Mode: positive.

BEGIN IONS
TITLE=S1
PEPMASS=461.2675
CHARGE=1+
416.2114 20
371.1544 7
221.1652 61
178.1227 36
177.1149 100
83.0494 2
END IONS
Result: No annotation. Retention time: 1.9 min.

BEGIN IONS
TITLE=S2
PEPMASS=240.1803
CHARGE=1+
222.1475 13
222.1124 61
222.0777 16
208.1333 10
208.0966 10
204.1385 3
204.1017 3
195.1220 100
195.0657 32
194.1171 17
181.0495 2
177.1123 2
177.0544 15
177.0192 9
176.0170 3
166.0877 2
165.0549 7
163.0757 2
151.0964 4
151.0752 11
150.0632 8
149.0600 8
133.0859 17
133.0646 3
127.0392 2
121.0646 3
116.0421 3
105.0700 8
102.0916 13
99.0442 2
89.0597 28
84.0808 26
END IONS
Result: Unassigned. Retention time: 2.0 min.

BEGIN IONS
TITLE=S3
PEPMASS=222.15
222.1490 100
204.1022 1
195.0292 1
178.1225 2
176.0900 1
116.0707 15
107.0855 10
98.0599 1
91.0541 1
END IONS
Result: By mass alone: 116.0707 C5H10NO2+, 107.0855 C8H11+, 91.0541 C7H7+. Retention time: 2.0 min.

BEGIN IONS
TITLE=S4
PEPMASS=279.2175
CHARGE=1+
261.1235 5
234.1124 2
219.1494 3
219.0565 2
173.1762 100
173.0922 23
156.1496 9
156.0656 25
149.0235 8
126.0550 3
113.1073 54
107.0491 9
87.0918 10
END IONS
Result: By mass alone: 173.1762 C8H21N4+, 156.1496 C8H18N3+, 113.1073 C6H13N2+, 87.0918 C4H11N2+. Retention time: 2.0 min.

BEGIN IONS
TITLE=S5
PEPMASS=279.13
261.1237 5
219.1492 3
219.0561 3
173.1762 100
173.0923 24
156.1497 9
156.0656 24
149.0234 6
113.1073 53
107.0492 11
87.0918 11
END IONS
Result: By mass alone: 173.0923 C7H13N2O3+, 156.0656 C7H10NO3+, 113.1073 C6H13N2+, 107.0492 C7H7O+, 87.0918 C4H11N2+. Retention time: 2.0 min.

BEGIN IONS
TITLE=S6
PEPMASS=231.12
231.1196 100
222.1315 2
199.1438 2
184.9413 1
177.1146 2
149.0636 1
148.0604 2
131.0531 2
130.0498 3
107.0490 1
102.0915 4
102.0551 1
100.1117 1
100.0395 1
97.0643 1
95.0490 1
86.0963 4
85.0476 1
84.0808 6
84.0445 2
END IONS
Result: By mass alone: 102.0915 C5H12NO+, 100.1117 C6H14N+, 86.0963 C5H12N+, 84.0808 C5H10N+, 84.0445 C4H6NO+. Retention time: 2.0 min.

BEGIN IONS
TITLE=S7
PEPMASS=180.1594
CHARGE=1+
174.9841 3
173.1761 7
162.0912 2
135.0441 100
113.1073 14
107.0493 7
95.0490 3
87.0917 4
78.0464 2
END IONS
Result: Unknown. Retention time: 2.1 min.

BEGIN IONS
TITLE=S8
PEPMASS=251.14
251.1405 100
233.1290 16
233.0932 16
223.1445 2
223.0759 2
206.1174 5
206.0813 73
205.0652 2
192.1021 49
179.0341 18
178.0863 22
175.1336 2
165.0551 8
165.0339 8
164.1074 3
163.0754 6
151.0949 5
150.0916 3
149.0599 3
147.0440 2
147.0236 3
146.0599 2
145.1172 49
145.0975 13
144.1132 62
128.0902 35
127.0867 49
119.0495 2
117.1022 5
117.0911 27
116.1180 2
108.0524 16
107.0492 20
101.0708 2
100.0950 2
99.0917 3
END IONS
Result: By mass alone: 145.0975 C6H13N2O2+, 144.1132 C6H14N3O+, 127.0867 C6H11N2O+, 117.1022 C5H13N2O+, 117.0911 C6H13O2+, 107.0492 C7H7O+. Retention time: 2.1 min.

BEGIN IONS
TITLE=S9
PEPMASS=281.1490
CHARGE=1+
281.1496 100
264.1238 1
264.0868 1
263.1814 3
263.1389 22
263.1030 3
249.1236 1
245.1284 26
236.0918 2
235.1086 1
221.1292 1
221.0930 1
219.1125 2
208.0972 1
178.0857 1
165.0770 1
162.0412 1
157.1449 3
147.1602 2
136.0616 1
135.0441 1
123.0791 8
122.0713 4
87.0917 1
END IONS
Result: By mass alone: 157.1449 C7H17N4+, 147.1602 C6H19N4+, 122.0713 C6H8N3+. Retention time: 2.1 min.

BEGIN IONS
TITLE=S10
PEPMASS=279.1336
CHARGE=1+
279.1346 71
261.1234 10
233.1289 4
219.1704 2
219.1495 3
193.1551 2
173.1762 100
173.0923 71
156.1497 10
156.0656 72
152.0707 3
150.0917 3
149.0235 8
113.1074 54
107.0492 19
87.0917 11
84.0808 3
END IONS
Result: By mass alone: 173.0923 C7H13N2O3+, 156.0656 C7H10NO3+, 113.1074 C6H13N2+, 107.0492 C7H7O+, 87.0917 C4H11N2+. Retention time: 2.1 min.

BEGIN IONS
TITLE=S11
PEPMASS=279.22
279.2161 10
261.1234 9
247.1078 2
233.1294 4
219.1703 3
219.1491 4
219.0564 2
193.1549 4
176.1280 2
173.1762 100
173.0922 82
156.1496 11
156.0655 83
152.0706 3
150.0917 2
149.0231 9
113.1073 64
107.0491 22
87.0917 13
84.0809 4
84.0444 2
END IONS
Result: By mass alone: 173.1762 C8H21N4+, 87.0917 C4H11N2+. Retention time: 2.2 min.

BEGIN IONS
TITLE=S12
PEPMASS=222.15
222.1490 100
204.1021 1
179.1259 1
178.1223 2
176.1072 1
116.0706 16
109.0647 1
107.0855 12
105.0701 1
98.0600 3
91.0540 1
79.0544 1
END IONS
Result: By mass alone: 116.0706 C5H10NO2+, 107.0855 C8H11+. Retention time: 2.2 min.

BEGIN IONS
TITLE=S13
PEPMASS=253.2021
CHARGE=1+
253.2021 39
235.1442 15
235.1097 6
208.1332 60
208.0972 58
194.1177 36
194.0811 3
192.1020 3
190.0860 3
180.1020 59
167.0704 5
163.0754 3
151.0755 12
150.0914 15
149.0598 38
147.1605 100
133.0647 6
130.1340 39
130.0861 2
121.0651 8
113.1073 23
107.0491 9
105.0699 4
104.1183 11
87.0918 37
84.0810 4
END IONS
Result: By mass alone: 147.1605 C6H19N4+, 130.1340 C6H16N3+, 113.1073 C6H13N2+, 104.1183 C4H14N3+, 87.0918 C4H11N2+. Retention time: 2.2 min.

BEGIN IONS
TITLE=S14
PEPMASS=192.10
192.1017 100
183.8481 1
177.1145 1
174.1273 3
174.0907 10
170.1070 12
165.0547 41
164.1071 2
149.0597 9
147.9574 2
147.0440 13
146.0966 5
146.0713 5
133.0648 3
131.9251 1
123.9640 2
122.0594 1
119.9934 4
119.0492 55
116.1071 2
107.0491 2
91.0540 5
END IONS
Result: By mass alone: 146.0713 C8H8N3+, 91.0540 C7H7+. Retention time: 2.2 min.

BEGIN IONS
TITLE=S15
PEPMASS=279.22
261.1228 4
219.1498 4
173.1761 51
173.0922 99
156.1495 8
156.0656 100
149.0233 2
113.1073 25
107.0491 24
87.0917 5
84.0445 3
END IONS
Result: By mass alone: 173.1761 C8H21N4+. Retention time: 2.3 min.

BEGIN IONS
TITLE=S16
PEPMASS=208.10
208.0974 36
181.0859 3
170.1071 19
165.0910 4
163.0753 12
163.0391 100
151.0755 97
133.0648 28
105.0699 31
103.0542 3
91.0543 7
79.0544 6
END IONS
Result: No confident match or formula. Retention time: 2.3 min.

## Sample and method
Source given for the study: environmental samples
Instrument: Q Exactive
Preparation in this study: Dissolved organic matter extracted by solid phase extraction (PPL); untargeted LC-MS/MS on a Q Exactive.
Setting: coral reef incubation experiment
Extract: solid phase extraction PPL
Material: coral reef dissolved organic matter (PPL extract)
Title: Coral reef DOM - REACTOME Hawaii 2017
MassIVE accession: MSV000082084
